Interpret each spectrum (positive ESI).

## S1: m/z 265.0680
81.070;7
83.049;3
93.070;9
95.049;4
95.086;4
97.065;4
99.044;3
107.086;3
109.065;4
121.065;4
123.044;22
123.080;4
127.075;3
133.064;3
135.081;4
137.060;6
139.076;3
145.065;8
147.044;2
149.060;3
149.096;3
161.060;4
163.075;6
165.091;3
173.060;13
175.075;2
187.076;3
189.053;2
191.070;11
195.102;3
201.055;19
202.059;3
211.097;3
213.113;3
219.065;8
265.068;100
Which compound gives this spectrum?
Ion formula probably C11H14NaO6+. (p = 0.68). Observed at 1.1 min.
Annotated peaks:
  m/z 81.070 C6H9+
  m/z 83.049 C5H7O+
  m/z 93.070 C7H9+
  m/z 95.049 C6H7O+
  m/z 95.086 C7H11+
  m/z 97.065 C6H9O+
  m/z 99.044 C5H7O2+
  m/z 107.086 C8H11+
  m/z 109.065 C7H9O+
  m/z 121.065 C8H9O+
  m/z 123.044 C7H7O2+
  m/z 127.075 C7H11O2+
  m/z 133.064 C9H9O+
  m/z 137.060 C8H9O2+
  m/z 139.076 C8H11O2+
  m/z 145.065 C10H9O+
  m/z 147.044 C9H7O2+
  m/z 149.060 C9H9O2+
  m/z 161.060 C10H9O2+
  m/z 163.075 C10H11O2+
  m/z 173.060 C11H9O2+ (H5NaO4 lost)
  m/z 189.053 C9H10NaO3+ (C2H4O3 lost)
  m/z 191.070 C11H11O3+ (H3NaO3 lost)
  m/z 265.068 C11H14NaO6+ (precursor)

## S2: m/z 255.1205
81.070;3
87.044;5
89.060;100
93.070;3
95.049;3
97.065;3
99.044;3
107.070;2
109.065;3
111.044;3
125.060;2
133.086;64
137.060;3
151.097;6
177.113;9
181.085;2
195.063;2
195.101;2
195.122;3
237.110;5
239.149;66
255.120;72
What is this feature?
Likely formula C11H20O5 ([M+Na]+, ion C11H20NaO5+). This scan alone may not settle the call. (p = 0.74). Observed at 1.1 min.
Annotated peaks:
  m/z 87.044 C4H7O2+
  m/z 89.060 C4H9O2+
  m/z 133.086 C6H13O3+
  m/z 151.097 C6H15O4+
  m/z 177.113 C8H17O4+ (C3H3NaO lost)
  m/z 237.110 C11H18NaO4+ (H2O lost)
  m/z 255.120 C11H20NaO5+ (precursor)

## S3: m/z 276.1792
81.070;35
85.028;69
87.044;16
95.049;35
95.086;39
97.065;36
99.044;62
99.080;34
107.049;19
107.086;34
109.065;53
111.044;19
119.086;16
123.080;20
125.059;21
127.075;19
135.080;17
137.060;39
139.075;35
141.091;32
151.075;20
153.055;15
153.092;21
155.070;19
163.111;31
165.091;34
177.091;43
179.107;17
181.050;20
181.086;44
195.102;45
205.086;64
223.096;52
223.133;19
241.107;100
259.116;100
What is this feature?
Ion formula C13H26NO5+; adduct and structure open. Another ion of the same compound would help confirm this. (p = 0.91). Observed at 1.1 min.
Annotated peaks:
  m/z 81.070 C6H9+
  m/z 85.028 C4H5O2+
  m/z 87.044 C4H7O2+
  m/z 95.049 C6H7O+
  m/z 95.086 C7H11+
  m/z 97.065 C6H9O+
  m/z 99.044 C5H7O2+
  m/z 99.080 C6H11O+
  m/z 107.049 C7H7O+
  m/z 107.086 C8H11+
  m/z 109.065 C7H9O+
  m/z 111.044 C6H7O2+
  m/z 119.086 C9H11+
  m/z 125.059 C7H9O2+
  m/z 127.075 C7H11O2+
  m/z 137.060 C8H9O2+
  m/z 139.075 C8H11O2+
  m/z 141.091 C8H13O2+
  m/z 151.075 C9H11O2+
  m/z 163.111 C11H15O+
  m/z 165.091 C10H13O2+
  m/z 177.091 C11H13O2+ (C2H13NO3 lost)
  m/z 179.107 C11H15O2+ (C2H11NO3 lost)
  m/z 181.086 C10H13O3+ (C3H13NO2 lost)
  m/z 195.102 C11H15O3+ (C2H11NO2 lost)
  m/z 223.133 C13H19O3+ (2 H2O + NH3 lost)

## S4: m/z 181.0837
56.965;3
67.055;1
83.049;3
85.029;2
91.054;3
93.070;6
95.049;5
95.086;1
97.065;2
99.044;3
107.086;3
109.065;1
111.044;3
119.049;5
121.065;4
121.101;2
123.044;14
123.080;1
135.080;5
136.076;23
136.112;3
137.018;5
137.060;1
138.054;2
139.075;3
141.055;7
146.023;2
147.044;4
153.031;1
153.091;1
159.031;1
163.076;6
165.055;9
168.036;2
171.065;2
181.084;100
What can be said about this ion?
Ion formula probably C8H14NaO3+. This scan alone may not settle the call. Observed at 1.1 min.

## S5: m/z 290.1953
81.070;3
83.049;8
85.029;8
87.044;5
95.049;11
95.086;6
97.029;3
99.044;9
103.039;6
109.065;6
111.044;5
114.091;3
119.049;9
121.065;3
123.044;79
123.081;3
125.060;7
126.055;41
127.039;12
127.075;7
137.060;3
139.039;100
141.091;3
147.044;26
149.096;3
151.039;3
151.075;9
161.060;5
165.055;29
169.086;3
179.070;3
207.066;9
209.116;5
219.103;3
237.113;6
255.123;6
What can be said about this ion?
Ion formula probably C14H28NO5+. This scan alone may not settle the call. (p = 0.78). Observed at 1.1 min.
Annotated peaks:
  m/z 83.049 C5H7O+
  m/z 85.029 C4H5O2+
  m/z 87.044 C4H7O2+
  m/z 95.049 C6H7O+
  m/z 95.086 C7H11+
  m/z 99.044 C5H7O2+
  m/z 103.039 C4H7O3+
  m/z 109.065 C7H9O+
  m/z 111.044 C6H7O2+
  m/z 119.049 C8H7O+
  m/z 123.044 C7H7O2+
  m/z 125.060 C7H9O2+
  m/z 126.055 C6H8NO2+
  m/z 127.039 C6H7O3+
  m/z 127.075 C7H11O2+
  m/z 139.039 C7H7O3+
  m/z 147.044 C9H7O2+
  m/z 151.075 C9H11O2+
  m/z 209.116 C12H17O3+ (C2H11NO2 lost)

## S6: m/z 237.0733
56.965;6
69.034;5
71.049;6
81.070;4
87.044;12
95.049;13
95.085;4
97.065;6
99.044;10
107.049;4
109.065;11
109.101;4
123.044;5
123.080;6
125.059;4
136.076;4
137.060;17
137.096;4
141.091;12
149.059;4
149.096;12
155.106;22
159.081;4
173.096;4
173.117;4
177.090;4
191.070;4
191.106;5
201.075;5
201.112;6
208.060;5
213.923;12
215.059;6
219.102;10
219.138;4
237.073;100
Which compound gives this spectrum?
Likely formula C10H14O5 ([M+Na]+, ion C10H14NaO5+). (p = 0.76). Observed at 1.1 min.
Annotated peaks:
  m/z 69.034 C4H5O+
  m/z 71.049 C4H7O+
  m/z 81.070 C6H9+
  m/z 87.044 C4H7O2+
  m/z 95.049 C6H7O+
  m/z 95.085 C7H11+
  m/z 97.065 C6H9O+
  m/z 99.044 C5H7O2+
  m/z 107.049 C7H7O+
  m/z 109.065 C7H9O+
  m/z 109.101 C8H13+
  m/z 123.044 C7H7O2+
  m/z 125.059 C7H9O2+
  m/z 137.060 C8H9O2+
  m/z 141.091 C8H13O2+ (C2HNaO3 lost)
  m/z 149.059 C9H9O2+ (CH5NaO3 lost)
  m/z 201.075 C9H13O5+ (CHNa lost)
  m/z 237.073 C10H14NaO5+ (precursor)

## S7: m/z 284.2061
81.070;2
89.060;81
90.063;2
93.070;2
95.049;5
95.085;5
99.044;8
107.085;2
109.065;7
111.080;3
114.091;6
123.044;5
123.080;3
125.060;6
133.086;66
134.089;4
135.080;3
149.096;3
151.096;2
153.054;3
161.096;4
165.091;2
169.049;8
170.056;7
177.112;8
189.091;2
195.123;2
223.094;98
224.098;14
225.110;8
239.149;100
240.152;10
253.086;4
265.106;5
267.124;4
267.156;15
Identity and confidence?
Likely formula C12H26O6 ([M+NH4]+, ion C12H30NO6+). This scan alone may not settle the call. (p = 0.86). Observed at 1.1 min.
Candidates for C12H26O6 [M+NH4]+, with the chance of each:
  3,6,9,12,15-Pentaoxaheptadecan-1-ol, CCOCCOCCOCCOCCOCCO: 0.49
  something else: 0.51
Annotated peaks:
  m/z 89.060 C4H9O2+
  m/z 95.049 C6H7O+
  m/z 95.085 C7H11+
  m/z 99.044 C5H7O2+
  m/z 109.065 C7H9O+
  m/z 123.044 C7H7O2+
  m/z 125.060 C7H9O2+
  m/z 133.086 C6H13O3+
  m/z 239.149 C10H23O6+ (C2H7N lost)

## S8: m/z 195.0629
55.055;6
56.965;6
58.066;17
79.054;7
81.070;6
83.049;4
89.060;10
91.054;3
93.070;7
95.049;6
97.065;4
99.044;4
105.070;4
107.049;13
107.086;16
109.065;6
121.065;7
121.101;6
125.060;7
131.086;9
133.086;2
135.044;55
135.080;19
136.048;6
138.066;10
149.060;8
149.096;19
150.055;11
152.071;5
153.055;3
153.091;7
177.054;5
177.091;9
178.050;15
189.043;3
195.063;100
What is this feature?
Ion formula probably C8H12NaO4+. This scan alone may not settle the call. (p = 0.77). Observed at 1.1 min.
Annotated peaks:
  m/z 55.055 C4H7+
  m/z 79.054 C6H7+
  m/z 81.070 C6H9+
  m/z 83.049 C5H7O+
  m/z 89.060 C4H9O2+
  m/z 91.054 C7H7+
  m/z 93.070 C7H9+
  m/z 95.049 C6H7O+
  m/z 97.065 C6H9O+ (C2H3NaO3 lost)
  m/z 99.044 C5H7O2+ (C3H5NaO2 lost)
  m/z 107.049 C7H7O+ (CH5NaO3 lost)
  m/z 109.065 C7H9O+ (CH3NaO3 lost)
  m/z 121.065 C8H9O+ (H3NaO3 lost)
  m/z 125.060 C7H9O2+ (CH3NaO2 lost)
  m/z 135.044 C8H7O2+ (H5NaO2 lost)
  m/z 153.055 C8H9O3+ (H3NaO lost)
  m/z 195.063 C8H12NaO4+ (precursor)

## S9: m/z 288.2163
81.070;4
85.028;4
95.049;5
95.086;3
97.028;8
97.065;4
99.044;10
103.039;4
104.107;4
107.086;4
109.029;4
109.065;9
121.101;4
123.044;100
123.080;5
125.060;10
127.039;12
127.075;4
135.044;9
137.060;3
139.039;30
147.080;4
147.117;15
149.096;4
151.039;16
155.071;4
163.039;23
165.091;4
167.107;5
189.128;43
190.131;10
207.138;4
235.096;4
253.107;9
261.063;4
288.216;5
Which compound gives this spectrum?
Ion formula probably C15H30NO4+. This scan alone may not settle the call. (p = 0.73). Observed at 1.2 min.
Annotated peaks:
  m/z 81.070 C6H9+
  m/z 95.049 C6H7O+
  m/z 97.028 C5H5O2+
  m/z 97.065 C6H9O+
  m/z 99.044 C5H7O2+
  m/z 107.086 C8H11+
  m/z 109.065 C7H9O+
  m/z 123.044 C7H7O2+
  m/z 125.060 C7H9O2+
  m/z 127.039 C6H7O3+
  m/z 135.044 C8H7O2+
  m/z 139.039 C7H7O3+
  m/z 147.117 C11H15+
  m/z 149.096 C10H13O+
  m/z 155.071 C8H11O3+
  m/z 189.128 C13H17O+ (C2H13NO3 lost)
  m/z 207.138 C13H19O2+ (C2H11NO2 lost)
  m/z 288.216 C15H30NO4+ (precursor)

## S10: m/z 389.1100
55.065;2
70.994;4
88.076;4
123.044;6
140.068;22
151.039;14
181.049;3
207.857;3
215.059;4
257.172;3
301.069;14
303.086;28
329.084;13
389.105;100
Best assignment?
Fragments with one fitting formula: 123.044 C7H7O2+, 88.076 C4H10NO+. Observed at 1.1 min.

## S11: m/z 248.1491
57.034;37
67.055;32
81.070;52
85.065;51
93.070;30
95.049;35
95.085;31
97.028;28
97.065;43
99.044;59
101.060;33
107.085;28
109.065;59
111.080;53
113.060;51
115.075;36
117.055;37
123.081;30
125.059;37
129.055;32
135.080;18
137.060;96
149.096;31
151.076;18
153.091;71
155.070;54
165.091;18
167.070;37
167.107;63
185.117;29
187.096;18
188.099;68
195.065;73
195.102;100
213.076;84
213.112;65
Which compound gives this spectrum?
Likely formula C11H18O5 ([M+NH4]+, ion C11H22NO5+). (p = 0.86). Observed at 1.1 min.
Annotated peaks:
  m/z 57.034 C3H5O+
  m/z 67.055 C5H7+
  m/z 81.070 C6H9+
  m/z 85.065 C5H9O+
  m/z 93.070 C7H9+
  m/z 95.049 C6H7O+
  m/z 95.085 C7H11+
  m/z 97.028 C5H5O2+
  m/z 97.065 C6H9O+
  m/z 99.044 C5H7O2+
  m/z 101.060 C5H9O2+
  m/z 107.085 C8H11+
  m/z 109.065 C7H9O+
  m/z 111.080 C7H11O+
  m/z 113.060 C6H9O2+
  m/z 115.075 C6H11O2+
  m/z 117.055 C5H9O3+
  m/z 125.059 C7H9O2+
  m/z 129.055 C6H9O3+
  m/z 137.060 C8H9O2+
  m/z 149.096 C10H13O+ (CH9NO4 lost)
  m/z 151.076 C9H11O2+ (C2H11NO3 lost)
  m/z 153.091 C9H13O2+ (C2H9NO3 lost)
  m/z 155.070 C8H11O3+ (C3H11NO2 lost)
  m/z 165.091 C10H13O2+ (CH9NO3 lost)
  m/z 167.070 C9H11O3+ (C2H11NO2 lost)
  m/z 167.107 C10H15O2+ (CH7NO3 lost)
  m/z 185.117 C10H17O3+ (CH5NO2 lost)
  m/z 187.096 C9H15O4+ (C2H7NO lost)
  m/z 195.102 C11H15O3+ (2 H2O + NH3 lost)
  m/z 213.112 C11H17O4+ (H2O + NH3 lost)

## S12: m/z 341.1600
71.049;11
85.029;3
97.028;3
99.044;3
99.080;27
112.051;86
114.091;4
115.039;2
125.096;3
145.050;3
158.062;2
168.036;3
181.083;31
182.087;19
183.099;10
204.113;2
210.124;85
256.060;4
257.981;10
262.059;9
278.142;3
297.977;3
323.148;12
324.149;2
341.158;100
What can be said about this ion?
Fragments with one fitting formula: 112.051 C4H6N3O+, 99.080 C6H11O+, 71.049 C4H7O+. Observed at 1.1 min.

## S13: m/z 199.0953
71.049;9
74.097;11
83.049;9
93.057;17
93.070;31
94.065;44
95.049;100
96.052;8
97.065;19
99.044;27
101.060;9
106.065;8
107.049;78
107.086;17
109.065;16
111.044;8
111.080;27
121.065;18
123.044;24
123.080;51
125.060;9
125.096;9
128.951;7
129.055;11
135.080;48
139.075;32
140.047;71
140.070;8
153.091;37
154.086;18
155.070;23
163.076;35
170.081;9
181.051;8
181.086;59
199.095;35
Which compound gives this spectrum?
Likely formula C10H14O4 ([M+H]+, ion C10H15O4+). This scan alone may not settle the call. (p = 0.75). Observed at 1.1 min.
Annotated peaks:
  m/z 71.049 C4H7O+
  m/z 83.049 C5H7O+
  m/z 93.070 C7H9+
  m/z 95.049 C6H7O+
  m/z 97.065 C6H9O+
  m/z 99.044 C5H7O2+
  m/z 101.060 C5H9O2+ (C5H6O2 lost)
  m/z 107.049 C7H7O+ (C3H8O3 lost)
  m/z 107.086 C8H11+ (C2H4O4 lost)
  m/z 109.065 C7H9O+ (C3H6O3 lost)
  m/z 111.044 C6H7O2+ (C4H8O2 lost)
  m/z 111.080 C7H11O+ (C3H4O3 lost)
  m/z 121.065 C8H9O+ (C2H6O3 lost)
  m/z 123.044 C7H7O2+ (C3H8O2 lost)
  m/z 125.060 C7H9O2+ (C3H6O2 lost)
  m/z 129.055 C6H9O3+ (C4H6O lost)
  m/z 139.075 C8H11O2+ (C2H4O2 lost)
  m/z 140.047 C7H8O3+•
  m/z 153.091 C9H13O2+ (CH2O2 lost)
  m/z 155.070 C8H11O3+ (C2H4O lost)
  m/z 163.076 C10H11O2+ (2 H2O lost)
  m/z 181.086 C10H13O3+ (H2O lost)
  m/z 199.095 C10H15O4+ (precursor)

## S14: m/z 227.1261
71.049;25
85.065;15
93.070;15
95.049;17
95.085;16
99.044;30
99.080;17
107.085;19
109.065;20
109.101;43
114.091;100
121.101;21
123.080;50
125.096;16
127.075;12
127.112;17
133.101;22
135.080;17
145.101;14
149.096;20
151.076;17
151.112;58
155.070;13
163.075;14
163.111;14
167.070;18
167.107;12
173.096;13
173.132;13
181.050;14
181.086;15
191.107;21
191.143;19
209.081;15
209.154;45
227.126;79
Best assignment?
Fragments with one fitting formula: 173.132 C13H17+, 151.112 C10H15O+, 149.096 C10H13O+, 133.101 C10H13+, 127.112 C8H15O+, 109.101 C8H13+, 109.065 C7H9O+, 107.085 C8H11+, 99.080 C6H11O+, 99.044 C5H7O2+, 95.085 C7H11+, 93.070 C7H9+, 85.065 C5H9O+, 71.049 C4H7O+. Observed at 1.1 min.

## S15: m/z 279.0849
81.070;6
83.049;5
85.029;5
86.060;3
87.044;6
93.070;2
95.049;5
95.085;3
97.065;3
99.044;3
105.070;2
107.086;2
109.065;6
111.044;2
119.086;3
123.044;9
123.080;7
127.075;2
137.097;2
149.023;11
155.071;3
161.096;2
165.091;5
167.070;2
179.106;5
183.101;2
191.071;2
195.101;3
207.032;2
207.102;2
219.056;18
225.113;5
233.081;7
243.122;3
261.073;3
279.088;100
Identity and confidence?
Fragments with one fitting formula: 155.071 C8H11O3+, 137.097 C9H13O+, 123.044 C7H7O2+, 119.086 C9H11+, 111.044 C6H7O2+, 109.065 C7H9O+, 107.086 C8H11+, 105.070 C8H9+, 99.044 C5H7O2+, 95.085 C7H11+, 95.049 C6H7O+, 93.070 C7H9+, 87.044 C4H7O2+, 86.060 C4H8NO+, 85.029 C4H5O2+, 83.049 C5H7O+, 81.070 C6H9+. Observed at 1.1 min.

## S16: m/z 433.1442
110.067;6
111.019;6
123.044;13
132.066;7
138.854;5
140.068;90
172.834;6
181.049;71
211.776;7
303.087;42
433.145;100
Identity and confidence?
Tentative formulas, best first: C16H22N6NaO7+ (77% of fragment height). Fragments with one fitting formula: 132.066 C5H10NO3+, 111.019 C4H3N2O2+. Observed at 1.1 min.

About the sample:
Species: Homo sapiens
Acquired on: Q Exactive
Run details: material: oral cavity swab; time: day 3; extract: ethanol-water (9:1); method: C18 reverse phase, positive ESI, Q Exactive
Keywords: SEED, untargeted metabolomics, fecal
